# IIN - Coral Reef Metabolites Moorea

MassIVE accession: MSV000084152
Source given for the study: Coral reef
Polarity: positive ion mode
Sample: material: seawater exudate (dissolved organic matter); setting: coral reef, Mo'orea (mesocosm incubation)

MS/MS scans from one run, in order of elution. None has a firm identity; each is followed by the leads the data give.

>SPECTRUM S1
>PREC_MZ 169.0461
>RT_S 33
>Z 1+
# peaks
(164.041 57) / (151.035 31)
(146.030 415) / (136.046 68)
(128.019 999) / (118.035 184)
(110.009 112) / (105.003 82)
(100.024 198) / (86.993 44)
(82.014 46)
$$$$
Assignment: Probably not a sample metabolite as such: magnesium adduct ion, MgC5H9N2O3+. Estimated probability 0.93.

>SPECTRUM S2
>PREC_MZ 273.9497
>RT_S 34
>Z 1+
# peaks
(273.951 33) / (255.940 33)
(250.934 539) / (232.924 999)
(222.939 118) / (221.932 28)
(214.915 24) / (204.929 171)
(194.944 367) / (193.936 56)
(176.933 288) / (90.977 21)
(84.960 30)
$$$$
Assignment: Reads as inorganic or metal-containing ion. Estimated probability 0.80.

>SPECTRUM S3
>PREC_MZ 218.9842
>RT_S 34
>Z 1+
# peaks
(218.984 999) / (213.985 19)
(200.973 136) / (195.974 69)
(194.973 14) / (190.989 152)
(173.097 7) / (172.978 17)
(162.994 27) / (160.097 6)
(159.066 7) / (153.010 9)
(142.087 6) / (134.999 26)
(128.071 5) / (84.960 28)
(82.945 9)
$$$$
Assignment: Reads as inorganic or metal-containing ion. Estimated probability 0.80.

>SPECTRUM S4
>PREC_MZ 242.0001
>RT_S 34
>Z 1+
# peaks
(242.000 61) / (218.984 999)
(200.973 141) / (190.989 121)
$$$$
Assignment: Reads as inorganic or metal-containing ion. Estimated probability 0.80.

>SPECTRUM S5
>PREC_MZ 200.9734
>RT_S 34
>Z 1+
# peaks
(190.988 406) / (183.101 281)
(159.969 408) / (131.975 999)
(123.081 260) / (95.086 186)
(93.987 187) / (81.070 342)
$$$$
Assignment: Reads as inorganic or metal-containing ion. This scan alone may not settle the call. Estimated probability 0.77.

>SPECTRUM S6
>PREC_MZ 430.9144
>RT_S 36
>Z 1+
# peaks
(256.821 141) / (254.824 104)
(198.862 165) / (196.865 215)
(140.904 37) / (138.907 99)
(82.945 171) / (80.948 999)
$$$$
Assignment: Reads as inorganic or metal-containing ion. Estimated probability 0.80.

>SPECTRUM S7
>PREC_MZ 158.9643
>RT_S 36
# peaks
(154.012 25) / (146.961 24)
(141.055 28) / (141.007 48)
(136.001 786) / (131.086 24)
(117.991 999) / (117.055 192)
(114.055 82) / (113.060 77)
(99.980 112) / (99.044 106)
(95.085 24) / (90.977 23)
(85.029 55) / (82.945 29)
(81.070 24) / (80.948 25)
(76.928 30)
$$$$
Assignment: Not annotated.

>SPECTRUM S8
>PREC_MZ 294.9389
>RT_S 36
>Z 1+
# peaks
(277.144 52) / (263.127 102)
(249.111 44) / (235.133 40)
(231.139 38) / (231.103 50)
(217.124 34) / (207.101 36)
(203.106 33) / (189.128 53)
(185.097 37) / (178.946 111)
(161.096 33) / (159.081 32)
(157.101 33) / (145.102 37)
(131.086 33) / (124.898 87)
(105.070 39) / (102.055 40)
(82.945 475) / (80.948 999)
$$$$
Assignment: Reads as inorganic or metal-containing ion. This scan alone may not settle the call. Estimated probability 0.78.

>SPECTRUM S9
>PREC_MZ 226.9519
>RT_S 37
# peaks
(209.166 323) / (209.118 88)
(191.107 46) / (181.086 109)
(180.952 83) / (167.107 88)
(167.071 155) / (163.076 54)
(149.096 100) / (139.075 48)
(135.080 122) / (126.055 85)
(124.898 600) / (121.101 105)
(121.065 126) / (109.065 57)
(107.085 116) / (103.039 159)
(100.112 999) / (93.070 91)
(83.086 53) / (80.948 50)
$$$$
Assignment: No confident match or formula.

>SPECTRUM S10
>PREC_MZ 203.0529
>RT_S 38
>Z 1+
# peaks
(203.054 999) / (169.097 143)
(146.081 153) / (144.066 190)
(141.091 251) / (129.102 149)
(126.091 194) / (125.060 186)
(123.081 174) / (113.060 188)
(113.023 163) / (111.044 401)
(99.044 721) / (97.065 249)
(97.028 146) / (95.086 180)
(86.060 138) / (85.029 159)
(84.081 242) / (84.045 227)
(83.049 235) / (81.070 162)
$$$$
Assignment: Low-mass fragments fit 84.045 C4H6NO+.

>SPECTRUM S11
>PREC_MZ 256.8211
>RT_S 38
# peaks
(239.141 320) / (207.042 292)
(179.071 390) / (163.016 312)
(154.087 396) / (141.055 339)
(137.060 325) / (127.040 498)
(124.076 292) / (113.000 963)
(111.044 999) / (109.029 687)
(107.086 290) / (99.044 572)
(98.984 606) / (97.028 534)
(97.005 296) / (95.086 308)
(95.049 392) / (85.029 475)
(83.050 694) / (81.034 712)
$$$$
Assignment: No annotation.

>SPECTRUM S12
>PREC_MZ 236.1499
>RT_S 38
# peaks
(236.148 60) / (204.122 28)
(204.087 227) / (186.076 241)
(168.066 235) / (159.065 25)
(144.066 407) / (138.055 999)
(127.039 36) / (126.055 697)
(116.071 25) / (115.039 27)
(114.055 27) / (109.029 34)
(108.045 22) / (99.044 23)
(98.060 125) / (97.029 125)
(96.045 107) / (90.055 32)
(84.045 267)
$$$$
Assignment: No confident match or formula.

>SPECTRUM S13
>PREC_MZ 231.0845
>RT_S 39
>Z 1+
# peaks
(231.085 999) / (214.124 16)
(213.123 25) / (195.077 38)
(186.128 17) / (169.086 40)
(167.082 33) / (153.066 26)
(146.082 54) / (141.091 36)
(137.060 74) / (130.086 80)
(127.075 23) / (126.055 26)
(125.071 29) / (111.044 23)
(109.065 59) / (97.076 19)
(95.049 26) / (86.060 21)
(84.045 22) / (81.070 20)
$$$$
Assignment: Ion formula probably C8H16NaO6+.

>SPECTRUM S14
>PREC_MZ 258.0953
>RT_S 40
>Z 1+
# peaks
(258.095 999) "precursor" / (240.160 26)
(240.123 47) / (226.181 26)
(226.106 60) / (217.069 267) "C7H14NaO6+ (loss of C2H3N)"
(212.008 66) / (208.097 34)
(198.113 27) / (194.082 30)
(193.997 79) / (180.102 32)
(166.087 39) "C9H12NO2+ (loss of H5NaO4)" / (163.986 34)
(130.087 17) "C6H12NO2+ (loss of C3H5NaO4)" / (128.071 33) "C6H10NO2+ (loss of C3H7NaO4)"
(121.028 75) "C7H5O2+ (loss of C2H12NNaO4)" / (114.092 62) "C6H12NO+ (loss of C3H5NaO5)"
(112.076 17) "C6H10NO+ (loss of C3H7NaO5)" / (104.107 59) "C5H14NO+ (loss of C4H3NaO5)"
(100.076 18) "C5H10NO+ (loss of C4H7NaO5)" / (98.060 18) "C5H8NO+ (loss of C4H9NaO5)"
$$$$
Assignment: Likely Methyl 2-acetamido-2-deoxy-glucopyranoside, COC1OC(CO)C(O)C(O)C1NC(C)=O or a close isomer (C9H17NO6, [M+Na]+). Likely class: Organooxygen compounds. Another ion of the same compound would help confirm this. Estimated probability 0.72.

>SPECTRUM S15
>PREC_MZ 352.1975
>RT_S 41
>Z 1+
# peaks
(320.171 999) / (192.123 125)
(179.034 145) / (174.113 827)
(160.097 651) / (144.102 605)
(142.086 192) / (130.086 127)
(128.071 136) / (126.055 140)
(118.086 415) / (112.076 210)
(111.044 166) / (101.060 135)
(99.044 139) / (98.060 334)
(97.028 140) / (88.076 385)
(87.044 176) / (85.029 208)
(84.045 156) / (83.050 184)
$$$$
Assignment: Losses from the precursor: CH4O to 320.171. Formula candidates: C15H30NO8+ (score 0.71, explains 100%). Assuming C15H30NO8+: assigned ions: 320.171 C14H26NO7+, 192.123 C8H18NO4+, 179.034 C9H7O4+, 174.113 C8H16NO3+, 160.097 C7H14NO3+, 111.044 C6H7O2+, 101.060 C5H9O2+, 99.044 C5H7O2+, 97.028 C5H5O2+, 87.044 C4H7O2+, 85.029 C4H5O2+, 83.050 C5H7O+.

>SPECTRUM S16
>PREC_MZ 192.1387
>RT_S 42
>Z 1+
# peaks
(192.138 999) "precursor" / (186.958 12)
(174.128 21) "C12H16N+ (loss of H2O)" / (174.113 10)
(160.097 157) / (142.087 30)
(133.065 28) "C9H9O+ (loss of C3H9N)" / (128.071 15)
(128.019 15) / (119.049 168) "C8H7O+ (loss of C4H11N)"
(118.086 72) / (114.055 18)
(110.060 15) "C6H8NO+ (loss of C6H10)" / (102.055 39)
(100.076 29) "C5H10NO+ (loss of C7H8)" / (99.044 20)
(98.060 59) "C5H8NO+ (loss of C7H10)" / (88.076 11) "C4H10NO+ (loss of C8H8)"
(87.044 21) / (86.060 29) "C4H8NO+ (loss of C8H10)"
(84.045 34) "C4H6NO+ (loss of C8H12)" / (83.049 17) "C5H7O+ (loss of C7H11N)"
$$$$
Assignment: Tentatively DEET, CCN(CC)C(=O)c1cccc(C)c1 or a related isomer (C12H17NO, [M+H]+). Estimated probability 0.58.
Chance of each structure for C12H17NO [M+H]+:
- DEET, CCN(CC)C(=O)c1cccc(C)c1 (0.13)
- not listed (0.87)

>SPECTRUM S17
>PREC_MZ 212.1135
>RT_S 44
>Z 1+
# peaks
(195.123 33) / (194.081 22)
(189.001 46) / (188.954 20)
(163.060 565) "C6H11O5+ (loss of CH7NO)" / (152.071 28)
(145.050 708) "C6H9O4+ (loss of CH9NO2)" / (133.086 21)
(127.039 506) "C6H7O3+ (loss of CH11NO3)" / (126.055 59)
(115.039 45) "C5H7O3+ (loss of C2H11NO3)" / (109.029 26)
(103.039 22) / (99.044 74) "C5H7O2+ (loss of C2H11NO4)"
(97.029 386) "C5H5O2+ (loss of C2H13NO4)" / (91.039 740) "C3H7O3+ (loss of C4H11NO3)"
(89.060 50) "C4H9O2+ (loss of C3H9NO4)" / (87.044 47) "C4H7O2+ (loss of C3H11NO4)"
(85.029 999) "C4H5O2+ (loss of C3H13NO4)" / (81.034 28)
$$$$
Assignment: Tentatively Methyl beta-galactoside, COC1OC(CO)C(O)C(O)C1O or a related isomer (C7H14O6, [M+NH4]+). Likely class: Organooxygen compounds. Estimated probability 0.51.
Chance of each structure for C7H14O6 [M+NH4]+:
- Methyl beta-galactoside, COC1OC(CO)C(O)C(O)C1O (0.51)
- 1-(5-hydroxy-4-methoxy-1,3-dioxan-2-yl)ethane-1,2-diol, COC1OC(C(O)CO)OCC1O (0.11)
- not listed (0.38)

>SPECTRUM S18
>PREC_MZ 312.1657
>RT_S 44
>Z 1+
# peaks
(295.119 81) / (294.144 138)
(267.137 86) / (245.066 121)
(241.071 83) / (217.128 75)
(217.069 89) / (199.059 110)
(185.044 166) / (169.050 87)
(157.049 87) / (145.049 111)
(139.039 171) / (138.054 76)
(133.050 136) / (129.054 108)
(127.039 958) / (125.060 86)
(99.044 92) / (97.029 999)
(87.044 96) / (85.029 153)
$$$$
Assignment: Low-mass fragments fit 133.050 C5H9O4+, 99.044 C5H7O2+, 97.029 C5H5O2+, 87.044 C4H7O2+, 85.029 C4H5O2+.

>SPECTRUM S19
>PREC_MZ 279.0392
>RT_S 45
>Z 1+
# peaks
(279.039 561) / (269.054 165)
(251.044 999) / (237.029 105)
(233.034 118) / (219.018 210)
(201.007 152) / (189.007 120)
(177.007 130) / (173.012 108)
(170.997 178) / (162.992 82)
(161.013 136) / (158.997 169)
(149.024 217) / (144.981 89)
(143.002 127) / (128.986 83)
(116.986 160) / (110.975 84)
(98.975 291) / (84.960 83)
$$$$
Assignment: Probably not a sample metabolite as such: calcium adduct ion, CaC8H15O8+. Estimated probability 0.87.

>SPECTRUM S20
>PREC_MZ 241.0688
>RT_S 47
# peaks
(241.068 934) "precursor" / (223.134 261)
(223.097 202) / (209.081 222)
(195.102 214) / (181.086 270)
(181.048 999) "C7H10NaO4+ (loss of C2H4O2)" / (167.070 217) "C9H11O3+ (loss of H3NaO3)"
(163.113 253) / (163.076 307)
(159.066 315) "C7H11O4+ (loss of C2H3NaO2)" / (153.091 124)
(149.060 122) "C9H9O2+ (loss of H5NaO4)" / (135.117 190)
(135.081 357) / (123.081 227) "C8H11O+ (loss of CH3NaO5)"
(121.101 308) / (121.065 257) "C8H9O+ (loss of CH5NaO5)"
(107.086 272) / (95.086 258) "C7H11+ (loss of C2H3NaO6)"
(93.070 191) "C7H9+ (loss of C2H5NaO6)" / (81.070 120) "C6H9+ (loss of C3H5NaO6)"
$$$$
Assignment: Tentatively triacetin, CC(=O)OCC(COC(C)=O)OC(C)=O or a related isomer (C9H14O6, [M+Na]+). Estimated probability 0.62.

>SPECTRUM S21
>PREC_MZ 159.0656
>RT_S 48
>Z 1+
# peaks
(159.066 999) "precursor" / (153.957 63)
(146.962 112) / (141.055 50) "C7H9O3+ (loss of H2O)"
(135.945 69) / (128.951 159)
(127.039 73) "C6H7O3+ (loss of CH4O)" / (125.961 52)
(125.002 62) / (117.055 174) "C5H9O3+ (loss of C2H2O)"
(114.055 90) / (113.060 118) "C6H9O2+ (loss of CH2O2)"
(107.950 40) / (106.032 49)
(99.044 196) "C5H7O2+ (loss of C2H4O2)" / (97.029 58) "C5H5O2+ (loss of C2H6O2)"
(97.008 41) / (95.086 42)
(90.948 55) / (85.029 221) "C4H5O2+ (loss of C3H6O2)"
(81.070 40) "C6H9+ (loss of CH2O4)" / (81.034 59) "C5H5O+ (loss of C2H6O3)"
$$$$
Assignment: C7H11O4+; most likely C7H10O4 as [M+H]+. No structure assigned. Estimated probability 0.88.

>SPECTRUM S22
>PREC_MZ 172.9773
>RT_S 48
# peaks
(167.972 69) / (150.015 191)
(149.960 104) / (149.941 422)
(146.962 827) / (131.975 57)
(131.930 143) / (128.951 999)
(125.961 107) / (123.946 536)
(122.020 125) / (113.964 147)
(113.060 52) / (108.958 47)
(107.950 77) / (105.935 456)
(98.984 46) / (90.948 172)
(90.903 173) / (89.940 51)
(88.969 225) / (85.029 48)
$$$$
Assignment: Reads as inorganic or metal-containing ion. Estimated probability 0.80.
